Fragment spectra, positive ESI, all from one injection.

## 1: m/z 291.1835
major (over 25%)	105.068	291.185
moderate (5 to 25%)	167.110	240.861	289.139	289.183
minor (up to 5%)	187.124 [C12H15N2+]	188.122
Which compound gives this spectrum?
[M+Na]+ of C18H24N2, probably N,N'-bis(1-phenylethyl)ethane-1,2-diamine, CC(NCCNC(C)c1ccccc1)c1ccccc1. Confidence 0.70. tR 4.1 min.
Ranked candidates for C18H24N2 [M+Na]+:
N,N'-bis(1-phenylethyl)ethane-1,2-diamine, CC(NCCNC(C)c1ccccc1)c1ccccc1: 70%
something else: 30%

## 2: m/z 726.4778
major (over 25%)	250.181 [C15H24NO2+]	363.264	547.384	548.384
moderate (5 to 25%)	134.098 [C9H12N+]	162.095	164.109	192.102 [C11H14NO2+]	222.186 [C14H24NO+]	223.184	251.185	264.167 [C9H22N5O4+]	358.234	364.272	514.316 [C30H44NO6+]	708.472 [C40H62N5O6+]	709.473	724.403
Identity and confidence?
Best ion formula, uncertain: C40H64N5O7+. Confidence 0.66. tR 4.8 min.
Ranked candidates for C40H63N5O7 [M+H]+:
C#CCCCCC(C)C(=O)N(C)C(C(=O)N(C)C(C(=O)NC(C(=O)N(C)C(C)C(=O)N(C)C(Cc1ccccc1)C(=O)O)C(C)C)C(C)C)C(C)C (in silico): 11%
something else: 89%

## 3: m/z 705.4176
major (over 25%)	134.096 [C9H12N+]	151.148 [C11H19+]	358.238	359.242	514.329	705.424 [C40H57N4O7+ (precursor)]
moderate (5 to 25%)	135.098	197.153 [C12H21O2+]	330.240	331.248	338.208	340.227	411.260	437.193 [C26H29O6+]	496.319	497.318	515.329	687.418 [C40H55N4O6+]
Which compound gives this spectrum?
Best ion formula, uncertain: C40H57N4O7+. Likely class: Carboxylic acids and derivatives. Confidence 0.58. tR 5.0 min.

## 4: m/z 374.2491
major (over 25%)	374.251 [C23H36NOS+ (precursor)]
moderate (5 to 25%)	99.013	105.069 [C8H9+]	106.069 [C4H12NS+]	111.028 [C6H7S+]	119.085 [C9H11+]	126.036 [C6H8NS+]	134.096 [C9H12N+]	139.047	140.051	145.100 [C11H13+]	166.069 [C9H12NS+]	180.084 [C10H14NS+]	313.195 [C21H29S+]	342.224 [C22H32NS+]	343.221	371.691	372.193
Best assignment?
Tentatively Curacin A, C=CCC(CCC(C)=CC=CCCC=CC1CSC(C2CC2C)=N1)OC (C23H35NOS, [M+H]+). Confidence 0.66. tR 5.7 min.
Ranked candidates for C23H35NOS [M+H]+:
Curacin A, C=CCC(CCC(C)=CC=CCCC=CC1CSC(C2CC2C)=N1)OC: 66%
C=CCC(CCC(C)=CC=CCCC=Cc1csc(C(C)(C)C)n1)OC: 4%
something else: 30%

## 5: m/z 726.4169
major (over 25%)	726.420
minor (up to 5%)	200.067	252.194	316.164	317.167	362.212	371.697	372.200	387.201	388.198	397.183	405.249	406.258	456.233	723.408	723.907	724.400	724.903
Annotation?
Ion C40H57N5NaO6+, likely [M+Na]+ of C40H57N5O6; structure open. Likely class: Carboxylic acids and derivatives. This ion alone may not settle the call. Confidence 0.84. tR 6.3 min.

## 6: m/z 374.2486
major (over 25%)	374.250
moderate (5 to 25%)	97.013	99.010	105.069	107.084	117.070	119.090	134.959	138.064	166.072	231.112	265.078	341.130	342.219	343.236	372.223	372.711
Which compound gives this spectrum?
Best ion formula, uncertain: C23H36NOS+. tR 7.5 min.

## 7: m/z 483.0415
major (over 25%)	188.052	447.067 [C20H22Cl2N2NaO2S+]	449.064	483.045 [C20H23Cl3N2NaO2S+ (precursor)]
moderate (5 to 25%)	134.097 [C9H12N+]	143.025	144.029	179.002	180.999	206.998	208.995	448.072	450.068
minor (up to 5%)	180.005	189.055	359.203	425.092	451.059
Best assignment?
Tentatively Barbamide, COC(=CC(=O)N(C)C(Cc1ccccc1)c1nccs1)CC(C)C(Cl)(Cl)Cl (C20H23Cl3N2O2S, [M+Na]+). Likely class: Benzene and substituted derivatives. Confidence 0.61. tR 7.9 min.
Ranked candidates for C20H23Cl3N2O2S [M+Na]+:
Barbamide, COC(=CC(=O)N(C)C(Cc1ccccc1)c1nccs1)CC(C)C(Cl)(Cl)Cl: 61%
something else: 39%

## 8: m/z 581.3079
major (over 25%)	553.279 [C30H42NaO8+]	581.314 [C32H46NaO8+ (precursor)]
moderate (5 to 25%)	393.205	421.236	459.326 [C30H44NaO2+]	479.239	493.257	494.265	495.267	508.285	552.276	554.280
minor (up to 5%)	109.101	188.056	496.275	524.247	549.248	550.253
What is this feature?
Best ion formula, uncertain: C32H46NaO8+. Confidence 0.57. tR 8.2 min.

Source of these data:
Organism or sample type: Cyanobacteria
Instrument: maXis
Preparation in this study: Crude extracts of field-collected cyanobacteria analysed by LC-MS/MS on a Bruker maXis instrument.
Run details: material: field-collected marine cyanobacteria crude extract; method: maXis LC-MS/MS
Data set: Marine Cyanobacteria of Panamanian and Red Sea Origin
Keywords: cyanobacteria
Repository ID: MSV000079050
